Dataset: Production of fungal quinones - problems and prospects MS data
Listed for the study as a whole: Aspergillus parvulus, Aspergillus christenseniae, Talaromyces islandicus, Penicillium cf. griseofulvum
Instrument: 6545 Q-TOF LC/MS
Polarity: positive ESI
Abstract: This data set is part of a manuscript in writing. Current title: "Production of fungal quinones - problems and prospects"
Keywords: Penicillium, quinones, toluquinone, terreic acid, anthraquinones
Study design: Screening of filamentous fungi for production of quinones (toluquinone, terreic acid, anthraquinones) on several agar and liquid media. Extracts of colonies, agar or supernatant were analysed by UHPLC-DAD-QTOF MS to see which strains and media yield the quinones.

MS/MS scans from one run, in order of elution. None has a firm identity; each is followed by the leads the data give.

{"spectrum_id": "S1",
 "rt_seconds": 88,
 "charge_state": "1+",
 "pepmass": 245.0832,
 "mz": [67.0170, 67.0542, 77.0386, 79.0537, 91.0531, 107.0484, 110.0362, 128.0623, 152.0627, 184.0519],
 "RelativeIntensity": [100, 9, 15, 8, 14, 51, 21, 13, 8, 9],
 "ion": ["C4H3O+", "C5H7+", "C6H5+", "C6H7+", "C7H7+", "C7H7O+", "C6H6O2+•", "C10H8+•", "", ""]}
Annotation: Tentatively piceatannol, Oc1cc(O)cc(C=Cc2ccc(O)c(O)c2)c1 or a related isomer (C14H12O4, [M+H]+).
Chance of each structure for C14H12O4 [M+H]+: Oxyresveratrol, Oc1cc(O)cc(C=Cc2ccc(O)cc2O)c1: 0.30; piceatannol, Oc1cc(O)cc(C=Cc2ccc(O)c(O)c2)c1: 0.23; Gnetol, Oc1cc(O)cc(C=Cc2c(O)cccc2O)c1: 0.15; not listed: 0.32

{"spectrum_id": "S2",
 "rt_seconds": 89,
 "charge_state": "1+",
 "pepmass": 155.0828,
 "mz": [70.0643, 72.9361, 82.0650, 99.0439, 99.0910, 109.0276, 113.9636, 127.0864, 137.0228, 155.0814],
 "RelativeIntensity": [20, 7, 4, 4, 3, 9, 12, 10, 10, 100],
 "ion": ["C4H8N+ (C3H3NO2 lost)", "", "C5H8N+ (C2H3NO2 lost)", "C5H7O2+ (C2H4N2 lost)", "C5H11N2+ (C2O2 lost)", "C6H5O2+ (CH6N2 lost)", "", "C6H11N2O+ (CO lost)", "", "precursor"]}
Annotation: Ion formula probably C7H11N2O2+. Likely class: Carboxylic acids and derivatives.
Chance of each structure for C7H10N2O2 [M+H]+: Cyclo-prolylglycine, O=C1NCC(=O)N2CCCC12: 0.36; 3-propylidenepiperazine-2,5-dione, CCC=C1NC(=O)CNC1=O: 0.04; not listed: 0.60

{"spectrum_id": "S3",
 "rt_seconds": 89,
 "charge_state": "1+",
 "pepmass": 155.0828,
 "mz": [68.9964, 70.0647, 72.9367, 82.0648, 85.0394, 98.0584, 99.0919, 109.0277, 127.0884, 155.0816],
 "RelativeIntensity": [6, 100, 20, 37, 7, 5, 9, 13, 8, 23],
 "ion": ["C3HO2+ (C4H10N2 lost)", "C4H8N+ (C3H3NO2 lost)", "", "C5H8N+ (C2H3NO2 lost)", "C3H5N2O+ (C4H6O lost)", "", "C5H11N2+ (C2O2 lost)", "C6H5O2+ (CH6N2 lost)", "", "precursor"]}
Annotation: [M+H]+ of C7H10N2O2; probably Cyclo-prolylglycine, O=C1NCC(=O)N2CCCC12 or a near isomer. Likely class: Carboxylic acids and derivatives.
Chance of each structure for C7H10N2O2 [M+H]+: Cyclo-prolylglycine, O=C1NCC(=O)N2CCCC12: 0.87; not listed: 0.13

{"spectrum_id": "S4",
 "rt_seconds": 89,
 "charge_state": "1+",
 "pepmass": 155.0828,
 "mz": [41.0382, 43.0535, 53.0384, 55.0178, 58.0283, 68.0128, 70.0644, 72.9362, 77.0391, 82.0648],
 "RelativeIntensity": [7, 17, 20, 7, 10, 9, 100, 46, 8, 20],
 "ion": ["C3H5+", "C3H7+", "C4H5+", "C3H3O+", "C2H4NO+ (C5H7NO lost)", "C3H2NO+ (C4H9NO lost)", "C4H8N+ (C3H3NO2 lost)", "", "C6H5+ (CH6N2O2 lost)", "C5H8N+ (C2H3NO2 lost)"]}
Annotation: [M+H]+ of C7H10N2O2; probably Cyclo-prolylglycine, O=C1NCC(=O)N2CCCC12 or a near isomer. Likely class: Carboxylic acids and derivatives. A better scan would help confirm this.
Chance of each structure for C7H10N2O2 [M+H]+: Cyclo-prolylglycine, O=C1NCC(=O)N2CCCC12: 0.83; not listed: 0.17

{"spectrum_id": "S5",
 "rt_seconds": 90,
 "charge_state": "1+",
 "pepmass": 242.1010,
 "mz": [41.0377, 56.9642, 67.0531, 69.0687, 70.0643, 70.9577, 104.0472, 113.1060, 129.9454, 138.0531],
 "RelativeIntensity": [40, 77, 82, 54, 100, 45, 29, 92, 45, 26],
 "ion": ["C3H5+", "", "C5H7+", "C5H9+", "C4H8N+", "", "C5H7NNa+", "", "", ""]}
Annotation: Likely pantothenic acid, CC(C)(CO)C(O)C(=O)NCCC(=O)O (C9H17NO5, [M+Na]+). Likely class: Organooxygen compounds. A better scan would help confirm this.
Chance of each structure for C9H17NO5 [M+Na]+: pantothenic acid, CC(C)(CO)C(O)C(=O)NCCC(=O)O: 0.71; 3-[(2,4-dihydroxy-4-methylpentanoyl)amino]propanoic acid, CC(C)(O)CC(O)C(=O)NCCC(=O)O: 0.06; CC(C)(CO)C(O)C(=O)OCCC(N)=O: 0.05; not listed: 0.18

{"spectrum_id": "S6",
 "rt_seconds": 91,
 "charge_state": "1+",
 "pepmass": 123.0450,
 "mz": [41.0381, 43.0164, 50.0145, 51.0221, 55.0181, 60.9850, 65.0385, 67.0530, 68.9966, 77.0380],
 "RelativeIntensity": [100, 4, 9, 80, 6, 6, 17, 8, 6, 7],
 "ion": ["C3H5+ (C4H2O2 lost)", "", "", "C4H3+ (C3H4O2 lost)", "C3H3O+ (C4H4O lost)", "", "C5H5+ (C2H2O2 lost)", "C5H7+ (C2O2 lost)", "C3HO2+ (C4H6 lost)", "C6H5+ (CH2O2 lost)"]}
Annotation: Ion formula C7H7O2+; adduct and structure open. A better scan would help confirm this.

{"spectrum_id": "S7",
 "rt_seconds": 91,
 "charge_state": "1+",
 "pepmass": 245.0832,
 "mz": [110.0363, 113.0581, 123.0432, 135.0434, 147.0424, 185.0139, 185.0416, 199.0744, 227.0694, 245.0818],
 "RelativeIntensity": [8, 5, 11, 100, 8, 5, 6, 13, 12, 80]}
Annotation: Tentative formulas, best first: C14H13O4+, score 0.88. If right, neutral C14H12O4, [M+H]+. Assuming C14H13O4+: peaks explained: 227.0694 C14H11O3+, 199.0744 C13H11O2+, 135.0434 C8H7O2+, 123.0432 C7H7O2+. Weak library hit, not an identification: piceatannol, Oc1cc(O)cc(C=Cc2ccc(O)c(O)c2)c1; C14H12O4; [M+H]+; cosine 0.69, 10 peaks.

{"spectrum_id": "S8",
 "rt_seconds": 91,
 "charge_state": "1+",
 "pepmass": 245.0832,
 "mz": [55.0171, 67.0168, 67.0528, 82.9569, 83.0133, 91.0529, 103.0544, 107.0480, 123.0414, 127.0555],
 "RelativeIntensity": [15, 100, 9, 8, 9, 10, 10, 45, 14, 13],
 "ion": ["C3H3O+", "C4H3O+", "", "", "C4H3O2+", "", "C8H7+", "C7H7O+", "", ""]}
Annotation: Tentatively piceatannol, Oc1cc(O)cc(C=Cc2ccc(O)c(O)c2)c1 or a related isomer (C14H12O4, [M+H]+).
Chance of each structure for C14H12O4 [M+H]+: Oxyresveratrol, Oc1cc(O)cc(C=Cc2ccc(O)cc2O)c1: 0.30; piceatannol, Oc1cc(O)cc(C=Cc2ccc(O)c(O)c2)c1: 0.23; Gnetol, Oc1cc(O)cc(C=Cc2c(O)cccc2O)c1: 0.15; not listed: 0.32

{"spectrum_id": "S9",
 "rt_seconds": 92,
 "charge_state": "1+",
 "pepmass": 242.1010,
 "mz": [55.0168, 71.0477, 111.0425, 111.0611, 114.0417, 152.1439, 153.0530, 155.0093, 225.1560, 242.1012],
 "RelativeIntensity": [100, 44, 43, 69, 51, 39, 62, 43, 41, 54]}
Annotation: Fragments with one fitting formula: 55.0168 C3H3O+. Formula: undetermined. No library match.

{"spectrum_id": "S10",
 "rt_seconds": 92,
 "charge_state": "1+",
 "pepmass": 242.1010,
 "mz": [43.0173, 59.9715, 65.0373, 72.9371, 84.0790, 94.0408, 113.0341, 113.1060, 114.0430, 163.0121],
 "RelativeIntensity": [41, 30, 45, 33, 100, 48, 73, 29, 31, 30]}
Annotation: Ion formula C9H17NNaO5+; adduct and structure open. A better scan would help confirm this.

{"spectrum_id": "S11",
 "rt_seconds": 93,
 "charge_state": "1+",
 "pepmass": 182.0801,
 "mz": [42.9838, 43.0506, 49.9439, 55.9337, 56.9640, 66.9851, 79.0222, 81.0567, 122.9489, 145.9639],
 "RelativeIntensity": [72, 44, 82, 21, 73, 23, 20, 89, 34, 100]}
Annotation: Ion formula C7H13NNaO3+; adduct and structure open. Another ion of the same compound would help confirm this. Some main peaks are unassigned, so the spectrum may be mixed.

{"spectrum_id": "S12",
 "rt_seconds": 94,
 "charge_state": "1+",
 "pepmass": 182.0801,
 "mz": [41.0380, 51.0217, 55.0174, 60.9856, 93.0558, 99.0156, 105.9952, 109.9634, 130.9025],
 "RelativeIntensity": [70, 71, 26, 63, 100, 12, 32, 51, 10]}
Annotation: Ion formula probably C7H13NNaO3+. Another ion of the same compound would help confirm this.

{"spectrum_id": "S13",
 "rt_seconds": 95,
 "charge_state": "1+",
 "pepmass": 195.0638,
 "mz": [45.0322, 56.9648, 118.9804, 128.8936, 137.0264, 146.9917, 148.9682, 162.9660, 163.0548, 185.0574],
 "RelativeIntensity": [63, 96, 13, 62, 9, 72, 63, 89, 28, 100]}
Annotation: Ion formula probably C8H12NaO4+. A better scan would help confirm this. Some main peaks are unassigned, so the spectrum may be mixed.

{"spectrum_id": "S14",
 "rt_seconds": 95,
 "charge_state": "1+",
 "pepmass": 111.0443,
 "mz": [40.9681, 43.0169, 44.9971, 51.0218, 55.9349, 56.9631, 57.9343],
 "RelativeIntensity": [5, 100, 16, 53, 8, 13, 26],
 "ion": ["", "C2H3O+ (C4H4O lost)", "CHO2+ (C5H6 lost)", "C4H3+ (C2H4O2 lost)", "", "", ""]}
Annotation: Ion C6H7O2+, likely [M+H]+ of C6H6O2; structure open.
Chance of each structure for C6H6O2 [M+H]+: 2-Acetylfuran, CC(=O)c1ccco1: 0.13; 5-Methylfurfural, Cc1ccc(C=O)o1: 0.04; not listed: 0.83

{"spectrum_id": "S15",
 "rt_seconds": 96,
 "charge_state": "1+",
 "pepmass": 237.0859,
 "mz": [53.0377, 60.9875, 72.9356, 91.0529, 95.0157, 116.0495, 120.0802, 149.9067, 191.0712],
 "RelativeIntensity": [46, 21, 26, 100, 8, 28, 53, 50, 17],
 "ion": ["C4H5+", "", "", "C7H7+", "", "C8H6N+", "C8H10N+", "", ""]}
Annotation: Ion formula probably C9H14N2NaO4+. Another ion of the same compound would help confirm this.

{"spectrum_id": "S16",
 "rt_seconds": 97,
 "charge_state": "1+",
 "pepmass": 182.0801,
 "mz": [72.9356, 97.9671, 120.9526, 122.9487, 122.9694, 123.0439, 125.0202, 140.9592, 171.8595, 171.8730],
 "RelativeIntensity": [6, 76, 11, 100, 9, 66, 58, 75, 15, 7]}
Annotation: Ion formula probably C7H13NNaO3+. Another ion of the same compound would help confirm this. Some main peaks are unassigned, so the spectrum may be mixed.

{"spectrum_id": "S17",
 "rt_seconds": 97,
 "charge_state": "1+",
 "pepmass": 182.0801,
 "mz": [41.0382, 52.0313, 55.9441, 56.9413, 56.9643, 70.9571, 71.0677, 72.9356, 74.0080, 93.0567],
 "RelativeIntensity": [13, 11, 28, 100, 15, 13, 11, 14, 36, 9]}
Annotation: Ion formula probably C7H13NNaO3+. Another ion of the same compound would help confirm this. Some main peaks are unassigned, so the spectrum may be mixed.

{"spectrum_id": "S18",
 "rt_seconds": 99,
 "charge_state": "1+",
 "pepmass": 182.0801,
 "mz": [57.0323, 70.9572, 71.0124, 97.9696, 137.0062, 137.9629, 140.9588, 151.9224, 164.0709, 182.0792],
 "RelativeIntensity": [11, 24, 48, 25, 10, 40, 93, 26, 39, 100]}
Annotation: Ion formula probably C7H13NNaO3+. Another ion of the same compound would help confirm this.

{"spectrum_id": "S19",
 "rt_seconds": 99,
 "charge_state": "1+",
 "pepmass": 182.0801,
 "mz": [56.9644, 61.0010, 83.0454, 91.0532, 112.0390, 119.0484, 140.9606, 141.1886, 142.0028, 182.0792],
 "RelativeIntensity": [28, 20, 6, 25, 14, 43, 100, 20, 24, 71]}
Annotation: Ion formula probably C7H13NNaO3+. Another ion of the same compound would help confirm this. Some main peaks are unassigned, so the spectrum may be mixed.

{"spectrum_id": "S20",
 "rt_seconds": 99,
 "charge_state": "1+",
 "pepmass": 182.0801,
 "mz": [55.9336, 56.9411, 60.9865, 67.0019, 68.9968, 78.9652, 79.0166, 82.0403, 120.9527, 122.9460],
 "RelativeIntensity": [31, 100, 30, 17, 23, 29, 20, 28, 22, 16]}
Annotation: Ion formula probably C7H13NNaO3+. Another ion of the same compound would help confirm this. Some main peaks are unassigned, so the spectrum may be mixed.

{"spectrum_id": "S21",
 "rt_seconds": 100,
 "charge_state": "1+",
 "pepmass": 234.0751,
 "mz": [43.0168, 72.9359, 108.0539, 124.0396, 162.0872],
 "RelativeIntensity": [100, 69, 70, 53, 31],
 "ion": ["C2H3O+", "", "", "C6H6NO2+", ""]}
Annotation: Ion formula probably C10H13NNaO4+. Another ion of the same compound would help confirm this.

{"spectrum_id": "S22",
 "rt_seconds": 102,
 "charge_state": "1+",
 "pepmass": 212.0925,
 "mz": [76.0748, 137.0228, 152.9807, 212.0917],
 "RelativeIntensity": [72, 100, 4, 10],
 "ion": ["C3H10NO+", "C7H5O3+ (C3H9NO lost)", "", "precursor"]}
Annotation: Ion C10H14NO4+, likely [M+H]+ of C10H13NO4; structure open. Likely class: Benzene and substituted derivatives. A better scan would help confirm this.
Chance of each structure for C10H13NO4 [M+H]+: 2,3-dihydroxy-N-(3-hydroxypropyl)benzamide, O=C(NCCCO)c1cccc(O)c1O: 0.29; 2,5-dihydroxy-N-(2-hydroxypropyl)benzamide, CC(O)CNC(=O)c1cc(O)ccc1O: 0.04; 2,5-dihydroxy-N-(3-hydroxypropyl)benzamide, O=C(NCCCO)c1cc(O)ccc1O (in silico): 0.04; not listed: 0.63

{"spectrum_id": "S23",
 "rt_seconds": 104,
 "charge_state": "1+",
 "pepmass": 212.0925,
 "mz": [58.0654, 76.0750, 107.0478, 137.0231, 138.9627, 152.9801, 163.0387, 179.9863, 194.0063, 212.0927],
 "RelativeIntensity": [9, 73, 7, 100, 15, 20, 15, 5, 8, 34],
 "ion": ["C3H8N+", "C3H10NO+", "C7H7O+", "C7H5O3+ (C3H9NO lost)", "", "", "C9H7O3+ (CH7NO lost)", "", "", "precursor"]}
Annotation: Ion C10H14NO4+, likely [M+H]+ of C10H13NO4; structure open. A better scan would help confirm this.

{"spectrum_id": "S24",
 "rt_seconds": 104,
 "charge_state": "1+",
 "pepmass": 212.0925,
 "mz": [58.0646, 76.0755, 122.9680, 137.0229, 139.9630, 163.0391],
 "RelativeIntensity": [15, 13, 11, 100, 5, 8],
 "ion": ["C3H8N+", "C3H10NO+", "", "C7H5O3+ (C3H9NO lost)", "", "C9H7O3+ (CH7NO lost)"]}
Annotation: Ion C10H14NO4+, likely [M+H]+ of C10H13NO4; structure open. Likely class: Benzene and substituted derivatives. A better scan would help confirm this.
Chance of each structure for C10H13NO4 [M+H]+: 2,3-dihydroxy-N-(3-hydroxypropyl)benzamide, O=C(NCCCO)c1cccc(O)c1O: 0.29; 2,5-dihydroxy-N-(2-hydroxypropyl)benzamide, CC(O)CNC(=O)c1cc(O)ccc1O: 0.04; 2,5-dihydroxy-N-(3-hydroxypropyl)benzamide, O=C(NCCCO)c1cc(O)ccc1O (in silico): 0.04; not listed: 0.63

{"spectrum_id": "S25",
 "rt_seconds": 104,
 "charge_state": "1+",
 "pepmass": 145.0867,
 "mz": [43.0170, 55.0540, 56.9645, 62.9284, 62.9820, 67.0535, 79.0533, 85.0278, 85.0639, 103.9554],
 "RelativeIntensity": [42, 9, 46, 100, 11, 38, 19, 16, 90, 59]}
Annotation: Ion C7H13O3+, likely [M+H]+ of C7H12O3; structure open. Some main peaks are unassigned, so the spectrum may be mixed.

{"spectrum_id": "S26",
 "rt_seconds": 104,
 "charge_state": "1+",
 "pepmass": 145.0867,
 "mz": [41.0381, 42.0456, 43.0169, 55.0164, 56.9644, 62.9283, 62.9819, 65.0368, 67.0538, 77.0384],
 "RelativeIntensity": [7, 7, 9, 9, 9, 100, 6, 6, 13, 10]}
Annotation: Ion C7H13O3+, likely [M+H]+ of C7H12O3; structure open. Some main peaks are unassigned, so the spectrum may be mixed.

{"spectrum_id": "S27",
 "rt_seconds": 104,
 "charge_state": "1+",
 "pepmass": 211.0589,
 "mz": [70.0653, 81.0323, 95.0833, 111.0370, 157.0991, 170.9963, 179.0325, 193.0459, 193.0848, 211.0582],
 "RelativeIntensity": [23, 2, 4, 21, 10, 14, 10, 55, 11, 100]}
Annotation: Losses from the precursor: H2O to 193.0459. Formula: undetermined. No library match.

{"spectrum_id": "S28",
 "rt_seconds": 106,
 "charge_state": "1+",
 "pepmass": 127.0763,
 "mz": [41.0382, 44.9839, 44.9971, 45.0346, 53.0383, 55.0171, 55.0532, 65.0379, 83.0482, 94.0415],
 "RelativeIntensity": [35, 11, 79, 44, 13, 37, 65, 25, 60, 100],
 "ion": ["C3H5+ (C4H6O2 lost)", "", "CHO2+ (C6H10 lost)", "", "C4H5+ (C3H6O2 lost)", "C3H3O+ (C4H8O lost)", "C4H7+ (C3H4O2 lost)", "C5H5+ (C2H6O2 lost)", "C5H7O+ (C2H4O lost)", "C6H6O+•"]}
Annotation: Ion formula probably C7H11O2+.
Chance of each structure for C7H10O2 [M+H]+: 1-hydroxyhepta-1,4-dien-3-one, CCC=CC(=O)C=CO: 0.09; 2-ethenoxy-3,6-dihydro-2H-pyran, C=COC1CC=CCO1: 0.03; not listed: 0.88

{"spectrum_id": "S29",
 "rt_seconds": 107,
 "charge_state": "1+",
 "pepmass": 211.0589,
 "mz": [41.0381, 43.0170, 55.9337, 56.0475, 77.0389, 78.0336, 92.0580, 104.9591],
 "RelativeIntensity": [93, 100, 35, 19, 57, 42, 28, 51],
 "ion": ["C3H5+", "C2H3O+", "", "", "C6H5+", "", "", ""]}
Annotation: Ion formula probably C8H12NaO5+. Another ion of the same compound would help confirm this.

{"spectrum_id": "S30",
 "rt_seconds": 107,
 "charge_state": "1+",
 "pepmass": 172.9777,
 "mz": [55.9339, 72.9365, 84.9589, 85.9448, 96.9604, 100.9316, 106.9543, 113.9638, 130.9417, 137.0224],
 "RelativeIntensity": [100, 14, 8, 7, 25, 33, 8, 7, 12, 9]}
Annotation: Likely inorganic or metal-containing ion.

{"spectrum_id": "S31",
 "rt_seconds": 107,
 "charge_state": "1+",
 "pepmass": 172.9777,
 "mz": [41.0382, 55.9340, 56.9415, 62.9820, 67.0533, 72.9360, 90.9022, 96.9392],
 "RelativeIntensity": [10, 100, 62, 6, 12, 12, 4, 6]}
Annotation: Likely inorganic or metal-containing ion.

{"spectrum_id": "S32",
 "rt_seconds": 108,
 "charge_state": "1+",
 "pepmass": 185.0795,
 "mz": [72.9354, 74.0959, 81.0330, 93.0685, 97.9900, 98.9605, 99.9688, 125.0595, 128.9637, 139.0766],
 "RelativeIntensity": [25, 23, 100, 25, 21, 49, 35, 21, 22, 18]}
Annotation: Fragments with one fitting formula: 125.0595 C7H9O2+. Formula: undetermined. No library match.

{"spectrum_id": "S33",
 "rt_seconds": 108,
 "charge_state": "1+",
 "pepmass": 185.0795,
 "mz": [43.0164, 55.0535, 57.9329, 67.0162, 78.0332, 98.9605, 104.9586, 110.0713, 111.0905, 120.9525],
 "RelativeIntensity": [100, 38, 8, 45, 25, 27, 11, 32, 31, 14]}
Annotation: Fragments with one fitting formula: 111.0905 C6H11N2+, 78.0332 C5H4N+, 55.0535 C4H7+. Formula: undetermined. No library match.

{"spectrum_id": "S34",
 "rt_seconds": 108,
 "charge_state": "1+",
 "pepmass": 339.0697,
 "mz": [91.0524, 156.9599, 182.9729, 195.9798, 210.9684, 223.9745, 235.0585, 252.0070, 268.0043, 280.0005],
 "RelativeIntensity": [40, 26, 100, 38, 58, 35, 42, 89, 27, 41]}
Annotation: Formula: undetermined. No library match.
